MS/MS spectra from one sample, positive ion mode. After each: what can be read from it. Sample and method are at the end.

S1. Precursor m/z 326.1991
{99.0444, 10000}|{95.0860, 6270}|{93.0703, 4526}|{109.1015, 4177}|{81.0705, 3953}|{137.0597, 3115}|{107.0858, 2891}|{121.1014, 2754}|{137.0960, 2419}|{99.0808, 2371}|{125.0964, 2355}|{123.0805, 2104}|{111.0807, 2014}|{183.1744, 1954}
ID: Small ions: 137.0960 C9H13O+, 111.0807 C7H11O+, 109.1015 C8H13+, 107.0858 C8H11+, 99.0808 C6H11O+, 99.0444 C5H7O2+, 95.0860 C7H11+, 93.0703 C7H9+, 81.0705 C6H9+. Tentative formulas, best first: C14H32NO5S+ (score 0.26, explains 84%). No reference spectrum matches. Retention time: 4.9 min.

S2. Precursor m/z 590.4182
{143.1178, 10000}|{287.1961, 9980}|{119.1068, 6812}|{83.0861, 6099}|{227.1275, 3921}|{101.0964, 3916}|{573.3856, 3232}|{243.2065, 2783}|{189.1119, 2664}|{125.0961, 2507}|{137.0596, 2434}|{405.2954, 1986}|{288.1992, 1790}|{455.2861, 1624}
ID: Small ions: 143.1178 C7H15N2O+, 119.1068 C6H15O2+, 101.0964 C6H13O+, 83.0861 C6H11+. Formula: undetermined. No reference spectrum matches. Retention time: 4.9 min.

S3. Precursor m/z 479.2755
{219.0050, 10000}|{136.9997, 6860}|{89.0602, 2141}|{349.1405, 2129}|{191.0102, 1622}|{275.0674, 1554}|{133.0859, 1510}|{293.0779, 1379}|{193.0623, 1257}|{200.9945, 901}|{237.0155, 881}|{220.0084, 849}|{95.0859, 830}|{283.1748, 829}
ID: Small ions: 133.0859 C6H13O3+, 95.0859 C7H11+, 89.0602 C4H9O2+. Tentative formulas, best first: C23H44O8P+ (score 0.35, explains 91%). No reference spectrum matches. Retention time: 5.5 min.

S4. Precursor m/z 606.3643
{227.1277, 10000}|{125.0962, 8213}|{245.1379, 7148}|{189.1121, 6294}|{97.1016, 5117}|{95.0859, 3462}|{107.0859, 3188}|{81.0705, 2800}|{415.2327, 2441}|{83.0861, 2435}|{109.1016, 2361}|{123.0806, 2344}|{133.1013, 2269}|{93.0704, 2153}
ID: Small ions: 133.1013 C10H13+, 109.1016 C8H13+, 107.0859 C8H11+, 97.1016 C7H13+, 95.0859 C7H11+, 93.0704 C7H9+, 83.0861 C6H11+, 81.0705 C6H9+. Tentative formulas, best first: C33H52NO9+ (score 0.42, explains 96%). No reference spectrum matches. Retention time: 4.5 min.

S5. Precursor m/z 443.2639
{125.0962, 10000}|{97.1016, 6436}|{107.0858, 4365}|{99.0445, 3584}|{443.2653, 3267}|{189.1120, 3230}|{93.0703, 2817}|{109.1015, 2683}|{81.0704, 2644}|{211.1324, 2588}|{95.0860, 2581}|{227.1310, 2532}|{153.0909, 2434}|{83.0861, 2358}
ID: Ion formula C23H39O8+; adduct and structure open. This scan alone may not settle the call. (p = 0.92). Retention time: 4.9 min.
Peak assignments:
- m/z 443.2653 C23H39O8+ precursor
- m/z 211.1324 C12H19O3+
- m/z 189.1120 C9H17O4+
- m/z 153.0909 C9H13O2+
- m/z 109.1015 C8H13+
- m/z 107.0858 C8H11+
- m/z 99.0445 C5H7O2+
- m/z 97.1016 C7H13+
- m/z 95.0860 C7H11+
- m/z 93.0703 C7H9+
- m/z 83.0861 C6H11+
- m/z 81.0704 C6H9+

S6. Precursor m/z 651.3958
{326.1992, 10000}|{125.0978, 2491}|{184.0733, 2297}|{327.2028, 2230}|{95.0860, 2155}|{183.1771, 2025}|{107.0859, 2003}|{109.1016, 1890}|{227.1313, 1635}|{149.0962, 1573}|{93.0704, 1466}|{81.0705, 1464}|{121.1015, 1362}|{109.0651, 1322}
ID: Possibly a dimer of the ion at 326.1992. Small ions: 149.0962 C10H13O+, 109.1016 C8H13+, 109.0651 C7H9O+, 107.0859 C8H11+, 95.0860 C7H11+, 93.0704 C7H9+, 81.0705 C6H9+. Formula: undetermined. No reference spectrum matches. Retention time: 4.9 min.

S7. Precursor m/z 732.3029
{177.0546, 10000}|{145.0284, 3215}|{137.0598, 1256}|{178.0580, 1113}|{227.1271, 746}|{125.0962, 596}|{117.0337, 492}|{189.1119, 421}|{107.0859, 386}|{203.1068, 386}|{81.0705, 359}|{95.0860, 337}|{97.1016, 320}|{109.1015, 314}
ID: [M+NH4]+ of C40H42O12; best candidate, uncertain: COc1cc(C=CC(=O)OCC(Cc2ccc(O)c(OC)c2)C(COC(=O)C=Cc2ccc(O)c(OC)c2)Cc2ccc(O)c(OC)c2)ccc1O. Likely class: Dibenzylbutane lignans. (p = 0.61). Retention time: 4.9 min.
Possible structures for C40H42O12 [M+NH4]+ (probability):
- COc1cc(C=CC(=O)OCC(Cc2ccc(O)c(OC)c2)C(COC(=O)C=Cc2ccc(O)c(OC)c2)Cc2ccc(O)c(OC)c2)ccc1O (0.61)
- COc1ccc(C=CC(=O)OCC(Cc2ccc(O)c(OC)c2)C(COC(=O)C=Cc2ccc(O)c(OC)c2)Cc2ccc(O)c(OC)c2)cc1O (0.07)
- something else (0.32)
Peak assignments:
- m/z 227.1271 C12H19O4+
- m/z 189.1119 C9H17O4+
- m/z 177.0546 C10H9O3+
- m/z 145.0284 C9H5O2+
- m/z 137.0598 C8H9O2+
- m/z 117.0337 C8H5O+

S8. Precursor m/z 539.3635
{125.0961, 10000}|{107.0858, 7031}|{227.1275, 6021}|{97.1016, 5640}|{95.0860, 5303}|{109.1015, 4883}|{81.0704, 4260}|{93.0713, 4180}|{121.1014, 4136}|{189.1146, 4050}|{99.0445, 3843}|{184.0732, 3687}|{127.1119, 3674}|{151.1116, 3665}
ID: Small ions: 151.1116 C10H15O+, 127.1119 C8H15O+, 109.1015 C8H13+, 107.0858 C8H11+, 99.0445 C5H7O2+, 97.1016 C7H13+, 95.0860 C7H11+, 81.0704 C6H9+. Formula: undetermined. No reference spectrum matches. Retention time: 4.5 min.

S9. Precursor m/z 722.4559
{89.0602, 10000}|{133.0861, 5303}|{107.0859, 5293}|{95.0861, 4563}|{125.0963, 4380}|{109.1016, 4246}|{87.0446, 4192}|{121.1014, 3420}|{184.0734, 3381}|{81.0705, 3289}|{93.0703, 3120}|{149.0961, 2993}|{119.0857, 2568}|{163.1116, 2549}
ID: Small ions: 163.1116 C11H15O+, 149.0961 C10H13O+, 133.0861 C6H13O3+, 119.0857 C9H11+, 109.1016 C8H13+, 107.0859 C8H11+, 95.0861 C7H11+, 93.0703 C7H9+, 89.0602 C4H9O2+, 87.0446 C4H7O2+, 81.0705 C6H9+. Formula: undetermined. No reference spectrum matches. Retention time: 5.2 min.

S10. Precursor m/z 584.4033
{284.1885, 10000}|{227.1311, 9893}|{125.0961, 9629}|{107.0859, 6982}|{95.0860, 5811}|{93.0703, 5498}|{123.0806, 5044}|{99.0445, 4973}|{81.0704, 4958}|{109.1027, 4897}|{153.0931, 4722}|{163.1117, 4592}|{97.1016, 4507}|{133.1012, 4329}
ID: Small ions: 163.1117 C11H15O+, 133.1012 C10H13+, 107.0859 C8H11+, 99.0445 C5H7O2+, 97.1016 C7H13+, 95.0860 C7H11+, 93.0703 C7H9+, 81.0704 C6H9+. Formula: undetermined. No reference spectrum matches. Retention time: 5.0 min.

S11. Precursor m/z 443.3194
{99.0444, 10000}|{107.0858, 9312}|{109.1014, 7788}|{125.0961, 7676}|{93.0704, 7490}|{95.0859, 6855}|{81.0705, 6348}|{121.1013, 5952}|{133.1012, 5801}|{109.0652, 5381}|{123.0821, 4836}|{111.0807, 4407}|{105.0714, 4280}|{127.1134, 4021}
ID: Small ions: 133.1012 C10H13+, 111.0807 C7H11O+, 109.1014 C8H13+, 109.0652 C7H9O+, 107.0858 C8H11+, 99.0444 C5H7O2+, 95.0859 C7H11+, 93.0704 C7H9+, 81.0705 C6H9+. Tentative formulas, best first: C25H47O4S+ (score 0.24, explains 74%). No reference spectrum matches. Retention time: 4.8 min.

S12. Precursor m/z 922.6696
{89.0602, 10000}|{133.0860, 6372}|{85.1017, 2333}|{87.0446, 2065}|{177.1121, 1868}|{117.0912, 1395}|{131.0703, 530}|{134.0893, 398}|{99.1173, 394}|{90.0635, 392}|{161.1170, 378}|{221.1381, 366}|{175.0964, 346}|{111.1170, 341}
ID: C45H96NO17+; most likely C45H92O17 as [M+NH4]+. No structure assigned. Likely class: Organooxygen compounds. (p = 0.89). Retention time: 5.4 min.
Possible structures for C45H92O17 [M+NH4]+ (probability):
- CCCCCCCCCCOCC(C)OCC(C)OCC(C)OCCOCCOCCOCCOCCOCCOCCOCCOCCOCCOCCOCCOCCO (in silico) (0.17)
- something else (0.83)
Peak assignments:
- m/z 177.1121 C8H17O4+
- m/z 133.0860 C6H13O3+
- m/z 131.0703 C6H11O3+
- m/z 117.0912 C6H13O2+
- m/z 89.0602 C4H9O2+
- m/z 87.0446 C4H7O2+
- m/z 85.1017 C6H13+

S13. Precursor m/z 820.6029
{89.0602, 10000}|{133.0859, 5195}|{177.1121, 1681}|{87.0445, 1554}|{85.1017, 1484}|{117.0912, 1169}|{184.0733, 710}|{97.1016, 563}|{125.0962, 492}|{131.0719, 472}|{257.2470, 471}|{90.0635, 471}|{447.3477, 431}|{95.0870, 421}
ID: [M+NH4]+ of C40H82O15; a weak lead is CCCCCCCCCCCCOCCOCCOCCOCCOCCOCCOCCOCCOCCOCCOCCOCCOCCOCCO or something close to it. Likely class: Organooxygen compounds. (p = 0.54). Retention time: 5.5 min.
Possible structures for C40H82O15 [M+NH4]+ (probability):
- CCCCCCCCCCCCOCCOCCOCCOCCOCCOCCOCCOCCOCCOCCOCCOCCOCCOCCO (0.54)
- something else (0.46)
Peak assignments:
- m/z 447.3477 C28H47O4+
- m/z 257.2470 C16H33O2+
- m/z 177.1121 C8H17O4+
- m/z 133.0859 C6H13O3+
- m/z 117.0912 C6H13O2+
- m/z 97.1016 C7H13+
- m/z 89.0602 C4H9O2+
- m/z 87.0445 C4H7O2+
- m/z 85.1017 C6H13+

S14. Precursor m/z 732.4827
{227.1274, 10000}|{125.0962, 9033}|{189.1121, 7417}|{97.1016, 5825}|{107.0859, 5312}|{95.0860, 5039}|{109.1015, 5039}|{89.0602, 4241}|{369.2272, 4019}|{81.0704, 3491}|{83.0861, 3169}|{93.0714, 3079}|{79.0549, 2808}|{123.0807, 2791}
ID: Small ions: 109.1015 C8H13+, 107.0859 C8H11+, 97.1016 C7H13+, 95.0860 C7H11+, 89.0602 C4H9O2+, 83.0861 C6H11+, 81.0704 C6H9+, 79.0549 C6H7+. Formula: undetermined. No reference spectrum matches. Retention time: 5.2 min.

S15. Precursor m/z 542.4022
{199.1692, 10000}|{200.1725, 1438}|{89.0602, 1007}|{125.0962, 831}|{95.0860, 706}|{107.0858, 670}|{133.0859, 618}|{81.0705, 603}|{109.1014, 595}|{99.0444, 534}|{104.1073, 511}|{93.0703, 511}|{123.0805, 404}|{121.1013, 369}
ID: Small ions: 133.0859 C6H13O3+, 109.1014 C8H13+, 107.0858 C8H11+, 104.1073 C5H14NO+, 99.0444 C5H7O2+, 95.0860 C7H11+, 93.0703 C7H9+, 89.0602 C4H9O2+, 81.0705 C6H9+. Formula: undetermined. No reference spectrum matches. Retention time: 5.1 min.

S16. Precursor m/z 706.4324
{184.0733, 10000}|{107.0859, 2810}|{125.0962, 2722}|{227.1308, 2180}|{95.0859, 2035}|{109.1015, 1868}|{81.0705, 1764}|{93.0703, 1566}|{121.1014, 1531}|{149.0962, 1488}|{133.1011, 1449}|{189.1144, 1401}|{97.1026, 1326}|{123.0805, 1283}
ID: Small ions: 149.0962 C10H13O+, 133.1011 C10H13+, 109.1015 C8H13+, 107.0859 C8H11+, 95.0859 C7H11+, 93.0703 C7H9+, 81.0705 C6H9+. Tentative formulas, best first: C42H60NO8+ (score 0.15, explains 92%). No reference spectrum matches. Retention time: 5.0 min.

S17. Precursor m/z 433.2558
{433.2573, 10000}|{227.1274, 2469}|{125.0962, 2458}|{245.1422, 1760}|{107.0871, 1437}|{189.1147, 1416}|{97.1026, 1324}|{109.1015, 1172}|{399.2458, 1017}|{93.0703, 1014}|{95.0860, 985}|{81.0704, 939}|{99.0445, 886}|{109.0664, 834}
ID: Small ions: 109.1015 C8H13+, 99.0445 C5H7O2+, 95.0860 C7H11+, 93.0703 C7H9+, 81.0704 C6H9+. Formula: undetermined. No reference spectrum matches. Retention time: 4.5 min.

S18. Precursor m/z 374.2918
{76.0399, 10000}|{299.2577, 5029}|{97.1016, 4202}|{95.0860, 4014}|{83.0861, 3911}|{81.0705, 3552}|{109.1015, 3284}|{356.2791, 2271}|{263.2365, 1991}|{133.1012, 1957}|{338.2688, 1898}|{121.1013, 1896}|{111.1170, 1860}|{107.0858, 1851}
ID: C20H40NO5+; most likely C20H39NO5 as [M+H]+. No structure assigned. (p = 0.78). Retention time: 4.6 min.
Peak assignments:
- m/z 356.2791 C20H38NO4+ loss of H2O
- m/z 338.2688 C20H36NO3+ loss of 2 H2O
- m/z 299.2577 C18H35O3+ loss of C2H5NO2
- m/z 263.2365 C18H31O+
- m/z 133.1012 C10H13+
- m/z 111.1170 C8H15+
- m/z 109.1015 C8H13+
- m/z 107.0858 C8H11+
- m/z 97.1016 C7H13+
- m/z 95.0860 C7H11+
- m/z 83.0861 C6H11+
- m/z 81.0705 C6H9+
- m/z 76.0399 C2H6NO2+

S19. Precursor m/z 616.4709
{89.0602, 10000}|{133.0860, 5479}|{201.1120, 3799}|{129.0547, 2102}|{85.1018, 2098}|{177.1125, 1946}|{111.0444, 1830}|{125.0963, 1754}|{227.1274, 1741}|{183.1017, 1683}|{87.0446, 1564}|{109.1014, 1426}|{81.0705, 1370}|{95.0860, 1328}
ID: Small ions: 133.0860 C6H13O3+, 129.0547 C6H9O3+, 111.0444 C6H7O2+, 109.1014 C8H13+, 95.0860 C7H11+, 89.0602 C4H9O2+, 87.0446 C4H7O2+, 85.1018 C6H13+, 81.0705 C6H9+. Formula: undetermined. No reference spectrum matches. Retention time: 5.2 min.

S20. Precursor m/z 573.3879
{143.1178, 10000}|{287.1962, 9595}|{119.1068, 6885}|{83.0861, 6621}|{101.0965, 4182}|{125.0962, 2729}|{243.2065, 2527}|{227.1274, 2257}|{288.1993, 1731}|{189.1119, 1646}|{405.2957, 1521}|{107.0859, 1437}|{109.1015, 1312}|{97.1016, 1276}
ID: Possibly a dimer of the ion at 287.1962. Small ions: 143.1178 C7H15N2O+, 119.1068 C6H15O2+, 109.1015 C8H13+, 107.0859 C8H11+, 101.0965 C6H13O+, 97.1016 C7H13+, 83.0861 C6H11+. Tentative formulas, best first: C33H53N2O6+ (score 0.11, explains 93%). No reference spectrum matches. Retention time: 4.9 min.

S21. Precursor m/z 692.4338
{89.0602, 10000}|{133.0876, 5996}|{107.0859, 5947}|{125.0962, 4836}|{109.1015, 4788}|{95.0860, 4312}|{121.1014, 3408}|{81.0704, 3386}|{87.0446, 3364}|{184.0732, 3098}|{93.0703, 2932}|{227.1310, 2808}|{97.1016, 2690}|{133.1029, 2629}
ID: Small ions: 109.1015 C8H13+, 107.0859 C8H11+, 97.1016 C7H13+, 95.0860 C7H11+, 93.0703 C7H9+, 89.0602 C4H9O2+, 87.0446 C4H7O2+, 81.0704 C6H9+. Formula: undetermined. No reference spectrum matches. Retention time: 5.2 min.

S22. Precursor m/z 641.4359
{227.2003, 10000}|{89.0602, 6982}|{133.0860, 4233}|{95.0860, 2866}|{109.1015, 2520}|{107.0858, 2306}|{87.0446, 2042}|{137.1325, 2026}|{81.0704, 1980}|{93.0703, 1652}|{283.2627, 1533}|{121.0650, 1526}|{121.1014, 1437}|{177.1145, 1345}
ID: Small ions: 137.1325 C10H17+, 133.0860 C6H13O3+, 121.0650 C8H9O+, 109.1015 C8H13+, 107.0858 C8H11+, 95.0860 C7H11+, 93.0703 C7H9+, 89.0602 C4H9O2+, 87.0446 C4H7O2+, 81.0704 C6H9+. Tentative formulas, best first: C34H61N2O9+ (score 0.28, explains 96%). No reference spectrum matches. Retention time: 5.4 min.

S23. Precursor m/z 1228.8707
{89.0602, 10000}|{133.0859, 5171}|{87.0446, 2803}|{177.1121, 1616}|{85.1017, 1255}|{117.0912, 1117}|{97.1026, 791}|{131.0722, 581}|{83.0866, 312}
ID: C60H126NO23+; most likely C60H122O23 as [M+NH4]+. No structure assigned. (p = 0.75). Retention time: 5.9 min.
Possible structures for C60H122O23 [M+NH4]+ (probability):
- CCCCCCCCCCCCCCCCOCCOCCOCCOCCOCCOCCOCCOCCOCCOCCOCCOCCOCCOCCOCCOCCOCCOCCOCCOCCOCCOCCO (0.34)
- CCCCCCCCCCCCCCC(C)OCCOCCOCCOCCOCCOCCOCCOCCOCCOCCOCCOCCOCCOCCOCCOCCOCCOCCOCCOCCOCCOCCO (in silico) (0.03)
- something else (0.63)
Peak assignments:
- m/z 177.1121 C8H17O4+
- m/z 133.0859 C6H13O3+
- m/z 117.0912 C6H13O2+
- m/z 89.0602 C4H9O2+
- m/z 87.0446 C4H7O2+
- m/z 85.1017 C6H13+

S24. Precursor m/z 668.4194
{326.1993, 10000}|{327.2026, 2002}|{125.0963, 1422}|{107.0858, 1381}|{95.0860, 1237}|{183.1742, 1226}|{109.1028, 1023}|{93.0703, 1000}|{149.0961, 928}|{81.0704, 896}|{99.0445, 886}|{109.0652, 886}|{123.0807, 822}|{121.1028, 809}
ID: Small ions: 149.0961 C10H13O+, 109.0652 C7H9O+, 107.0858 C8H11+, 99.0445 C5H7O2+, 95.0860 C7H11+, 93.0703 C7H9+, 81.0704 C6H9+. Tentative formulas, best first: C36H62NO8S+ (score 0.17, explains 87%). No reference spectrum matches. Retention time: 4.9 min.

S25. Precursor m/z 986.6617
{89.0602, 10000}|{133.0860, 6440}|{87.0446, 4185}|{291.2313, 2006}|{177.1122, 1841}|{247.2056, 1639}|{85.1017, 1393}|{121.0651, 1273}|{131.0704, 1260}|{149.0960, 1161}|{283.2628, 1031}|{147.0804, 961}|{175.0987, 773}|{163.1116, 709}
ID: [M+NH4]+ of C49H92O18; a weak lead is CCCCCCCCCc1ccc(OCCOCCOCCOCCOCCOCCOCCOCCOCCOCCOCCOCCOCCOCCOCCOCCOCCO)cc1 or something close to it. (p = 0.52). Retention time: 5.4 min.
Possible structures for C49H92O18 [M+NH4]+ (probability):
- CCCCCCCCCc1ccc(OCCOCCOCCOCCOCCOCCOCCOCCOCCOCCOCCOCCOCCOCCOCCOCCOCCO)cc1 (0.37)
- CCCCCCC(C)(C)c1ccc(OCCOCCOCCOCCOCCOCCOCCOCCOCCOCCOCCOCCOCCOCCOCCOCCOCCO)cc1 (0.08)
- CCCCCC(C)(CC)c1ccc(OCCOCCOCCOCCOCCOCCOCCOCCOCCOCCOCCOCCOCCOCCOCCOCCOCCO)cc1 (0.07)
- something else (0.48)
Peak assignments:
- m/z 291.2313 C19H31O2+
- m/z 283.2628 C18H35O2+
- m/z 247.2056 C17H27O+
- m/z 177.1122 C8H17O4+
- m/z 163.1116 C11H15O+
- m/z 149.0960 C10H13O+
- m/z 147.0804 C10H11O+
- m/z 133.0860 C6H13O3+
- m/z 131.0704 C6H11O3+
- m/z 121.0651 C8H9O+
- m/z 89.0602 C4H9O2+
- m/z 87.0446 C4H7O2+
- m/z 85.1017 C6H13+

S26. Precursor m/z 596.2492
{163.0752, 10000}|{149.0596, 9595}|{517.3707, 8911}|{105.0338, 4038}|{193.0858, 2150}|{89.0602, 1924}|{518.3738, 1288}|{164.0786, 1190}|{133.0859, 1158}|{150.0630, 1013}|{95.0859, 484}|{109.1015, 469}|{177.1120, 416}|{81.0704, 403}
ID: Tentative composition C32H38NO10+. The call may need more than this one scan. (p = 0.70). Retention time: 5.5 min.
Peak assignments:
- m/z 193.0858 C11H13O3+
- m/z 177.1120 C8H17O4+
- m/z 163.0752 C10H11O2+
- m/z 149.0596 C9H9O2+
- m/z 133.0859 C6H13O3+
- m/z 109.1015 C8H13+
- m/z 105.0338 C7H5O+
- m/z 95.0859 C7H11+
- m/z 89.0602 C4H9O2+
- m/z 81.0704 C6H9+

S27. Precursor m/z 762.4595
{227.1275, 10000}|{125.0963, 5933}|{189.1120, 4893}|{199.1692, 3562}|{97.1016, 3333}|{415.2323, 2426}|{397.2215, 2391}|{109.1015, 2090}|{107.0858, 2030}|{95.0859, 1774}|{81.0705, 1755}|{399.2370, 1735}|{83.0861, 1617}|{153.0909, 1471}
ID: Small ions: 109.1015 C8H13+, 107.0858 C8H11+, 97.1016 C7H13+, 95.0859 C7H11+, 83.0861 C6H11+, 81.0705 C6H9+. Formula: undetermined. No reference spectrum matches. Retention time: 5.0 min.

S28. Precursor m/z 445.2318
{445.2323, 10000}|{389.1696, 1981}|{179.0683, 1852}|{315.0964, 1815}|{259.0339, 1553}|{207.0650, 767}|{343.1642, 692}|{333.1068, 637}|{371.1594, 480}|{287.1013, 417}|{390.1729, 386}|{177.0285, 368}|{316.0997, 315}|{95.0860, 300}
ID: [M+Na]+ of C20H39O7P; best candidate, uncertain: dibutyl 2-dibutoxyphosphorylbutanedioate, CCCCOC(=O)CC(C(=O)OCCCC)P(=O)(OCCCC)OCCCC. (p = 0.51). Retention time: 5.6 min.
Possible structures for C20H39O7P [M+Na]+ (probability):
- dibutyl 2-dibutoxyphosphorylbutanedioate, CCCCOC(=O)CC(C(=O)OCCCC)P(=O)(OCCCC)OCCCC (0.51)
- CC(C)COC(=O)CC(C(=O)OCC(C)C)P(=O)(OCC(C)C)OCC(C)C (in silico) (0.06)
- something else (0.43)
Peak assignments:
- m/z 445.2323 C20H39NaO7P+ precursor
- m/z 389.1696 C16H31NaO7P+ loss of C4H8
- m/z 371.1594 C16H29NaO6P+ loss of C4H10O
- m/z 343.1642 C15H29NaO5P+
- m/z 333.1068 C12H23NaO7P+
- m/z 315.0964 C12H21NaO6P+
- m/z 287.1013 C11H21NaO5P+
- m/z 259.0339 C8H13NaO6P+
- m/z 207.0650 C11H11O4+
- m/z 179.0683 C8H12NaO3+
- m/z 177.0285 C4H11NaO4P+
- m/z 95.0860 C7H11+

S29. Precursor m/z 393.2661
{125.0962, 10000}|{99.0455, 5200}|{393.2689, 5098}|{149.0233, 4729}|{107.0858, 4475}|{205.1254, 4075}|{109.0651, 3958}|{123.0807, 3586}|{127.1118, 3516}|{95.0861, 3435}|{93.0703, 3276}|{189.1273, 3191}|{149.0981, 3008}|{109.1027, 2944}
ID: Small ions: 127.1118 C8H15O+, 109.0651 C7H9O+, 107.0858 C8H11+, 95.0861 C7H11+, 93.0703 C7H9+. Formula: undetermined. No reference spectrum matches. Retention time: 4.5 min.

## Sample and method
Species: Homo sapiens
Acquired on: Q Exactive
Preparation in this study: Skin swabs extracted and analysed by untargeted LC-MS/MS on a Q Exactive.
Material: skin swab
Project: MS Person Group 2
Repository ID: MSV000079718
